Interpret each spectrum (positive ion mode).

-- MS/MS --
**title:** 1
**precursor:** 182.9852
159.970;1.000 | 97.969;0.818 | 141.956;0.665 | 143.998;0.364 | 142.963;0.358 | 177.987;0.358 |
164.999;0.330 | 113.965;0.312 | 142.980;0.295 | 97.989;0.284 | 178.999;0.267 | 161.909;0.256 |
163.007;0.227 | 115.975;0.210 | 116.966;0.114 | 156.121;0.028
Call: Likely inorganic or metal-containing ion. This scan alone may not settle the call. Eluted at 2.8 min.

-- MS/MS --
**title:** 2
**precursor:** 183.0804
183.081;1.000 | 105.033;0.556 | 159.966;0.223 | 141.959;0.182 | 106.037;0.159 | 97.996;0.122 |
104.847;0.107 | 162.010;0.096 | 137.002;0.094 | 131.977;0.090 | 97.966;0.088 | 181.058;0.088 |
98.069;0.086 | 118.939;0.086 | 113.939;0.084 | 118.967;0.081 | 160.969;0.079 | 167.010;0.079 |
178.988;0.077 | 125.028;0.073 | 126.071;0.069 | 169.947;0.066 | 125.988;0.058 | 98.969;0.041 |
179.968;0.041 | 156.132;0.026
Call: Tentatively Benzophenone, O=C(c1ccccc1)c1ccccc1 (C13H10O, [M+H]+). Eluted at 5.1 min.

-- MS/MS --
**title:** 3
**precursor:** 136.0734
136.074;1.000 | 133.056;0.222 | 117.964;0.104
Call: Tentative composition C6H11NNaO+. This scan alone may not settle the call. Eluted at 7.0 min.

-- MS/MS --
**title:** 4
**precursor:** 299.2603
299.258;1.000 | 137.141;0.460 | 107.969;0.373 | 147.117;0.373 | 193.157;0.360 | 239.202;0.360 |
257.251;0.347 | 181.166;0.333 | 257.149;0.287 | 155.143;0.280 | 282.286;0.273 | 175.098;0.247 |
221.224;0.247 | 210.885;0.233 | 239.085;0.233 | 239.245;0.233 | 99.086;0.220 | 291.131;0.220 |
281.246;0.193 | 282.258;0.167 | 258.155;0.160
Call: Tentative composition C18H35O3+. This scan alone may not settle the call. Some main peaks are unassigned, so the spectrum may be mixed. Eluted at 6.7 min.

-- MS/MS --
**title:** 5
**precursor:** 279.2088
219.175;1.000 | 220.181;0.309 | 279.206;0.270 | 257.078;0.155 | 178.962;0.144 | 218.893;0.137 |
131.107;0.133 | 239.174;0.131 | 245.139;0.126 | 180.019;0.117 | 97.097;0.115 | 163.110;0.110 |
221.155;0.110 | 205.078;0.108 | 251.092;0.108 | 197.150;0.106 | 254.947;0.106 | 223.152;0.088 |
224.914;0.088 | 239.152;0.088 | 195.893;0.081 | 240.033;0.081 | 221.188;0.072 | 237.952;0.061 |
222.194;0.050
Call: Tentative composition C16H27N2O2+. This scan alone may not settle the call. Eluted at 5.8 min.

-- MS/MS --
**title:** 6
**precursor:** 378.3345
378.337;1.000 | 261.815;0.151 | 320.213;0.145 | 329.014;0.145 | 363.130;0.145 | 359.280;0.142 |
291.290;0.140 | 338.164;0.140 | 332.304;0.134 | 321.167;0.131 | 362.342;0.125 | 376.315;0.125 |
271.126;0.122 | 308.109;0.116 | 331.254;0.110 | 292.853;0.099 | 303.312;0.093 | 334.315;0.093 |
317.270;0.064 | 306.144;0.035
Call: The ion is C22H45NNaO2+. Another ion of the same compound would help confirm this. Eluted at 7.3 min.

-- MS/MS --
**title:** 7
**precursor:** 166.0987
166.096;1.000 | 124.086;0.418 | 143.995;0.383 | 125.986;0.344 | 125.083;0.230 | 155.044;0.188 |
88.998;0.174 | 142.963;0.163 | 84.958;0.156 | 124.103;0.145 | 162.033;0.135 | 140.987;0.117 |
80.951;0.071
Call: Tentative composition C8H12N3O+. This scan alone may not settle the call. Some main peaks are unassigned, so the spectrum may be mixed. Eluted at 5.4 min.

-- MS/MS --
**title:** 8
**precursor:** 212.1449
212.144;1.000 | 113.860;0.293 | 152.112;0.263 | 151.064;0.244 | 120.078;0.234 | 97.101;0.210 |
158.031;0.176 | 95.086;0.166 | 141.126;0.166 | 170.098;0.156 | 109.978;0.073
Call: Tentative composition C15H18N+. This scan alone may not settle the call. Eluted at 7.3 min.

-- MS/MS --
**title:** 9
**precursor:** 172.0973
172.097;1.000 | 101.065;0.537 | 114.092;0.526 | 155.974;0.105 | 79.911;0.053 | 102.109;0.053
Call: Likely formula C8H13NO3 ([M+H]+, ion C8H14NO3+). Eluted at 6.6 min.

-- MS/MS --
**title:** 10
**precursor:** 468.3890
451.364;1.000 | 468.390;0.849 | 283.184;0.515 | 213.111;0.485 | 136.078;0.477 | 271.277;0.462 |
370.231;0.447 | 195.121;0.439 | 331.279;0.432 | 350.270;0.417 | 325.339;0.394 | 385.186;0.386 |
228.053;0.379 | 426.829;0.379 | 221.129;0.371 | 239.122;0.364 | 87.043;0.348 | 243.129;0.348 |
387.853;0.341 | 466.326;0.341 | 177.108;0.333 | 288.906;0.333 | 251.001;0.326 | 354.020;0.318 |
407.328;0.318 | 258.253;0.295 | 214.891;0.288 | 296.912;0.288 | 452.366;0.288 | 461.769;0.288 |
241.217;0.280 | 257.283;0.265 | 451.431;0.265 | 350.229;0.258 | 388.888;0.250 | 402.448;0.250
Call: The ion is C24H54NO7+. This scan alone may not settle the call. Some main peaks are unassigned, so the spectrum may be mixed. Eluted at 6.8 min.

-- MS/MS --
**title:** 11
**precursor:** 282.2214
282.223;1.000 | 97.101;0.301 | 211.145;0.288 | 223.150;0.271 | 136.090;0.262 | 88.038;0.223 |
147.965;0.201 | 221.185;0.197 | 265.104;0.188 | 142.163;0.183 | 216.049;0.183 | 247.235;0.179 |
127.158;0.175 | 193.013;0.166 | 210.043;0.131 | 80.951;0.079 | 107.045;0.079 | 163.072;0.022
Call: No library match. No confident formula. Eluted at 8.3 min.

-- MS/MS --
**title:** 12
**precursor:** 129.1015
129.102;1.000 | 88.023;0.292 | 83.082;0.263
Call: Tentative composition C6H13N2O+. This scan alone may not settle the call. Eluted at 6.3 min.

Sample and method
Source: Pan troglodytes
Instrument: maXis
Preparation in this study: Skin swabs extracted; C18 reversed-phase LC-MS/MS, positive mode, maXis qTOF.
Study design: Skin swabs from Hadza people and from chimpanzees, plus environmental items such as repellents, were profiled by untargeted LC-MS/MS. The design compares skin of different body sites and species against control blanks.
This injection: material: skin swab; method: C18 reversed-phase, positive mode, maXis
Data set: Skin of the Hadza - C18-LC-MS/MS Positive Polarity
MassIVE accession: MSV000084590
